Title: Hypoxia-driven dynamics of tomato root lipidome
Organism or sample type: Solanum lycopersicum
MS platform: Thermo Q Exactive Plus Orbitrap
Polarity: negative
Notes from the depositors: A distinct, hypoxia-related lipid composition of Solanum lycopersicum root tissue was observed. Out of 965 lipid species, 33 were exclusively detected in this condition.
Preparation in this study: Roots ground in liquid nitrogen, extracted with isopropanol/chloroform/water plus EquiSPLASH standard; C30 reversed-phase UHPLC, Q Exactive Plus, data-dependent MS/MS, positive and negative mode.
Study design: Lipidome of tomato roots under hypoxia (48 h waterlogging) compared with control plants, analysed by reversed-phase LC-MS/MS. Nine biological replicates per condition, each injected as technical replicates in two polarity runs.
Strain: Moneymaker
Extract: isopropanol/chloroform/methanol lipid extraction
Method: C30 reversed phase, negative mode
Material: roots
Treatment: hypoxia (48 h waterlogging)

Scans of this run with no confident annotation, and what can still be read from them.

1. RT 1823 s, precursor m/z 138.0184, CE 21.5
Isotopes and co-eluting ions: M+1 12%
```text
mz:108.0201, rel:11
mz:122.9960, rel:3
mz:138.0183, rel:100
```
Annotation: Likely inorganic or metal-containing ion. This scan alone may not settle the call. Estimated probability 0.78.

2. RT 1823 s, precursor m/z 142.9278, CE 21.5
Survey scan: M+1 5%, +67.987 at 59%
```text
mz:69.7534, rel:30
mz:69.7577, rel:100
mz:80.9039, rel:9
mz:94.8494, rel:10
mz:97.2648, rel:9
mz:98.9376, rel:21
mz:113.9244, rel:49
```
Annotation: Likely inorganic or metal-containing ion. This scan alone may not settle the call. Estimated probability 0.78.

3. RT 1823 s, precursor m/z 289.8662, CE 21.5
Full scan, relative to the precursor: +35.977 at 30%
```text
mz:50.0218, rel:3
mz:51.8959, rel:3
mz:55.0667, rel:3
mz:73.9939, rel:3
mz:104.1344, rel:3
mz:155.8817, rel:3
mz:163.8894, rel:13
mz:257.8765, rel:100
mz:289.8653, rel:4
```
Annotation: Likely inorganic or metal-containing ion. Estimated probability 0.65.

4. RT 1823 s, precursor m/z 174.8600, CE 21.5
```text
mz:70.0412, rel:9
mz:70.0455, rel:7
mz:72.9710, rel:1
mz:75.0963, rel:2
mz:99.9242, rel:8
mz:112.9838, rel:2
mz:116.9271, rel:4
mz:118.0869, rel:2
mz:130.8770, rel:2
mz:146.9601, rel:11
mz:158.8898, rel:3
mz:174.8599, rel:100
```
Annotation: Likely inorganic or metal-containing ion. Estimated probability 0.80.

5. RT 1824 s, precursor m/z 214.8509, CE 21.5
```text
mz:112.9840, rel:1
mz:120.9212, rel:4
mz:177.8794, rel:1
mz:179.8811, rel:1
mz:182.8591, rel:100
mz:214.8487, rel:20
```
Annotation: Likely inorganic or metal-containing ion. This scan alone may not settle the call. Estimated probability 0.78. The spectrum may be mixed.

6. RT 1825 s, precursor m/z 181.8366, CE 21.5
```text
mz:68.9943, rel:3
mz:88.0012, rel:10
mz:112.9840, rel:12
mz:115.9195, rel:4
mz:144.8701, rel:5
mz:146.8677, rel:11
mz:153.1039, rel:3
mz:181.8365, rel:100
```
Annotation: Likely inorganic or metal-containing ion. Estimated probability 0.80.

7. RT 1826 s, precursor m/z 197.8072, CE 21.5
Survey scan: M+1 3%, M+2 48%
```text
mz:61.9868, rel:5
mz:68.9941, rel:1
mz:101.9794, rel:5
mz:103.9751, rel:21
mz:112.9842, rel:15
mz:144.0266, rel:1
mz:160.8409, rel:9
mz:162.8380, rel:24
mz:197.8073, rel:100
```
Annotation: Likely inorganic or metal-containing ion. Estimated probability 0.80.

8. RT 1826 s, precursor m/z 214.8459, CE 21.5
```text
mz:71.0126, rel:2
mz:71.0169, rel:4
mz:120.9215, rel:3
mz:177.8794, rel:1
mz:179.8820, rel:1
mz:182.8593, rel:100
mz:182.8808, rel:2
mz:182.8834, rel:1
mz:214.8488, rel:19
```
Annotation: Likely inorganic or metal-containing ion. This scan alone may not settle the call. Estimated probability 0.78. The spectrum may be mixed.
